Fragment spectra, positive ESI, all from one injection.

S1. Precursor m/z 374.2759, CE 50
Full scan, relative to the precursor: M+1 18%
abundant	84.081 [C5H10N+]	85.084
less abundant	72.081 [C4H10N+]	129.103 [C6H13N2O+]
low abundance	101.109	130.086 [C6H12NO2+]	130.106	174.095	266.190	278.333
Which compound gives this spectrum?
Best ion formula, uncertain: C17H36N5O4+. Eluted at 894 s.

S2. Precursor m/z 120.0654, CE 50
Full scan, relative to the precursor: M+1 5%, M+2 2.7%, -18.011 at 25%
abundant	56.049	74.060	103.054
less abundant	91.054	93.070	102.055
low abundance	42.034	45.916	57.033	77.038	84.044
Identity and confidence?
The ion is C4H10NO3+. Eluted at 896 s.

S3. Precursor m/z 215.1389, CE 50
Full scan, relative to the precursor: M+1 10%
abundant	70.065 [C4H8N+]
low abundance	72.081	116.071	132.066	169.135	187.124	215.139 [C10H19N2O3+ precursor]
Annotation?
Likely H-Pro-Val-OH, CC(C)C(NC(=O)C1CCCN1)C(=O)O or a close isomer (C10H18N2O3, [M+H]+). Likely class: Carboxylic acids and derivatives. Eluted at 896 s.
Possible structures for C10H18N2O3 [M+H]+ (probability): H-Pro-Val-OH, CC(C)C(NC(=O)C1CCCN1)C(=O)O 78% | none of these 22%

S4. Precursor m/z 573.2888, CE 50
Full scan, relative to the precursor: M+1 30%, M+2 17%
abundant	70.065 [C4H8N+]	110.071 [C5H8N3+]	122.071 [C6H8N3+]	195.088 [C8H11N4O2+]	573.295 [C25H37N10O6+ precursor]
less abundant	70.103	84.081 [C5H10N+]	112.087 [C5H10N3+]	122.030	150.065 [C7H8N3O+]	164.990	167.092 [C7H11N4O+]	178.061 [C8H8N3O2+]	213.921	348.367	503.193
What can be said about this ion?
Ion C25H37N10O6+, likely [M+H]+ of C25H36N10O6; structure open. Likely class: Polypeptides. Eluted at 894 s.
Possible structures for C25H36N10O6 [M+H]+ (probability): NCC(=O)NC(Cc1cnc[nH]1)C(=O)NC(CCCN=C(N)N)C(=O)NCC(=O)NC(Cc1ccccc1)C(=O)O 15% | N=C(N)NCCCC(NC(=O)CNC(=O)C(Cc1cnc[nH]1)NC(=O)CN)C(=O)NC(Cc1ccccc1)C(=O)O (in silico) 4% | none of these 81%

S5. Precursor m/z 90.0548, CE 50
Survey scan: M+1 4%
abundant	44.049 [C2H6N+ (CH2O2 lost)]
low abundance	50.996	72.081	90.055 [C3H8NO2+ precursor]
Annotation?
Tentatively Alanine, CC(N)C(=O)O (C3H7NO2, [M+H]+). Likely class: Carboxylic acids and derivatives. Eluted at 896 s.
Possible structures for C3H7NO2 [M+H]+ (probability): Alanine, CC(N)C(=O)O 51% | Sarcosine, CNCC(=O)O 13% | none of these 36%

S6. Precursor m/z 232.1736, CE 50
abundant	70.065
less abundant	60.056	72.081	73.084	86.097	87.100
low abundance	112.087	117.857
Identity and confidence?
Ion C11H23N2O3+, likely [M+H]+ of C11H22N2O3; structure open. Likely class: Carboxylic acids and derivatives. What was isolated is the M+1 isotope of that ion. Eluted at 896 s.

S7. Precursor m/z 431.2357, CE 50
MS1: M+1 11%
abundant	70.065 [C4H8N+]
less abundant	84.080 [C5H10N+]	112.087 [C5H10N3+]	151.983	244.184	301.046
Annotation?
Ion C16H31N8O6+, likely [M+H]+ of C16H30N8O6; structure open. Likely class: Polypeptides. A better scan would help confirm this. Eluted at 896 s.

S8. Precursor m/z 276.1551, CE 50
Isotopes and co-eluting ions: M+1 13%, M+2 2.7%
abundant	84.081 [C5H10N+]
low abundance	56.049	70.065 [C4H8N+]	84.045	85.084	101.108	115.043	117.977	129.102 [C6H13N2O+]	130.087	259.141
Annotation?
[M+H]+ of C11H21N3O5; a weak lead is lysylglutamic acid, NCCCCC(N)C(=O)NC(CCC(=O)O)C(=O)O or something close to it. Likely class: Carboxylic acids and derivatives. Eluted at 895 s.
Possible structures for C11H21N3O5 [M+H]+ (probability): lysylglutamic acid, NCCCCC(N)C(=O)NC(CCC(=O)O)C(=O)O 54% | gamma-Glutamyllysine, NCCCCC(NC(=O)CCC(N)C(=O)O)C(=O)O 3% | none of these 43%

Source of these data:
Acquired on: Thermo Orbitrap Exploris 240
Run type: pooled QC
Sample metadata: material: Bacterial cells
Title: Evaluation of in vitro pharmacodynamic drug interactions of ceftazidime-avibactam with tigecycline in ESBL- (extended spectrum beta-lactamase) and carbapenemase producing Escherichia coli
